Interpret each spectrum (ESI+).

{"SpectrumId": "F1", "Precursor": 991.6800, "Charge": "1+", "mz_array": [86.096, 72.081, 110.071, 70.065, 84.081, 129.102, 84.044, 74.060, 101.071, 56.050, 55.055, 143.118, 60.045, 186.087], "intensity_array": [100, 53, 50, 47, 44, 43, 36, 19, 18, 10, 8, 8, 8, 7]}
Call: Small ions: 143.118 C7H15N2O+, 129.102 C6H13N2O+, 110.071 C5H8N3+, 101.071 C4H9N2O+, 86.096 C5H12N+, 84.081 C5H10N+, 84.044 C4H6NO+, 74.060 C3H8NO+, 72.081 C4H10N+, 70.065 C4H8N+, 60.045 C2H6NO+, 56.050 C3H6N+, 55.055 C4H7+. Formula: undetermined. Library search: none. RT = 3.5 min

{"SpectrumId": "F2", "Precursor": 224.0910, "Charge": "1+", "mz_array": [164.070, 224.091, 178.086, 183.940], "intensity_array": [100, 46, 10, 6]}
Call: Likely formula C11H13NO4 ([M+H]+, ion C11H14NO4+). Estimated probability 0.83. RT = 3.9 min.
Annotated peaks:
- m/z 224.091 C11H14NO4+ precursor
- m/z 178.086 C10H12NO2+ (CH2O2 lost)
- m/z 164.070 C9H10NO2+ (C2H4O2 lost)

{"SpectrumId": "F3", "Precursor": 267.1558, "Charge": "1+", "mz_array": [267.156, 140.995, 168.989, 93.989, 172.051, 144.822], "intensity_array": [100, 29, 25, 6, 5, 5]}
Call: Reads as inorganic or metal-containing ion. This scan alone may not settle the call. Estimated probability 0.64. RT = 3.9 min

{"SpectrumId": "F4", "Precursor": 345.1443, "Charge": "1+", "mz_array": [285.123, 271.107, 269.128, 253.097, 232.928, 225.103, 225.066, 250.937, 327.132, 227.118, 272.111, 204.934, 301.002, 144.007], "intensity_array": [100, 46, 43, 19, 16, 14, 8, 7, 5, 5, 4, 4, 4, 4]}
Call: Mass differences fit C2H4O2 to 285.123. Tentative formulas, best first: C18H21N2O5+ (score 0.74, explains 71%). If right, neutral C18H20N2O5, [M+H]+. If C18H21N2O5+: main product ions: 327.132 C18H19N2O4+, 285.123 C16H17N2O3+, 271.107 C15H15N2O3+, 269.128 C16H17N2O2+, 253.097 C15H13N2O2+, 227.118 C14H15N2O+, 225.103 C14H13N2O+, 225.066 C13H9N2O2+. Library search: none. RT = 4.0 min

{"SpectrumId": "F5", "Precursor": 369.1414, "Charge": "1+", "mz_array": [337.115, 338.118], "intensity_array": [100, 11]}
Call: Ion formula probably C18H22N2NaO5+. Another ion of the same compound would help confirm this. Estimated probability 0.51. RT = 4.1 min.
Annotated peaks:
- m/z 337.115 C17H18N2NaO4+ (CH4O lost)

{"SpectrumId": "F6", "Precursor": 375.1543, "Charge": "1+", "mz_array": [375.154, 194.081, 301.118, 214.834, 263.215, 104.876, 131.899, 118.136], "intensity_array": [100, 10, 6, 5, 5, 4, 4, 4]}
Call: Ion formula probably C19H23N2O6+. RT = 4.2 min

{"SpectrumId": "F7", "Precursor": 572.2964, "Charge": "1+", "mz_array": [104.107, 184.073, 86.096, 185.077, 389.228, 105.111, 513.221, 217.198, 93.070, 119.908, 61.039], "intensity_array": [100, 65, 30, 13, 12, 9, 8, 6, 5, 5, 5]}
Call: Ion formula probably C26H48NNaO9P+. Estimated probability 0.56. RT = 4.2 min.
Annotated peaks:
- m/z 513.221 C23H39NaO9P+ (C3H9N lost)
- m/z 104.107 C5H14NO+
- m/z 93.070 C7H9+
- m/z 86.096 C5H12N+

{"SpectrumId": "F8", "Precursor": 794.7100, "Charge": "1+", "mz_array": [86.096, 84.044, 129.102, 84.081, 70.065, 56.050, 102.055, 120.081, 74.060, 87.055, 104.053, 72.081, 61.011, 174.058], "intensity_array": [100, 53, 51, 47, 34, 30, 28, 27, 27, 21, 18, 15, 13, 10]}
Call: Small ions: 129.102 C6H13N2O+, 120.081 C8H10N+, 102.055 C4H8NO2+, 87.055 C3H7N2O+, 86.096 C5H12N+, 84.081 C5H10N+, 84.044 C4H6NO+, 74.060 C3H8NO+, 72.081 C4H10N+, 70.065 C4H8N+, 56.050 C3H6N+. Formula: undetermined. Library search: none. RT = 4.3 min

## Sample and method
Source: Mus musculus
Mass spectrometer: Q Exactive
Preparation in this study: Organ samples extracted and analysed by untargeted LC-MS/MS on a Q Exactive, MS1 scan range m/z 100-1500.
Material: blood
Sex: female
Study: ABX 3D Mouse Plates 22-28
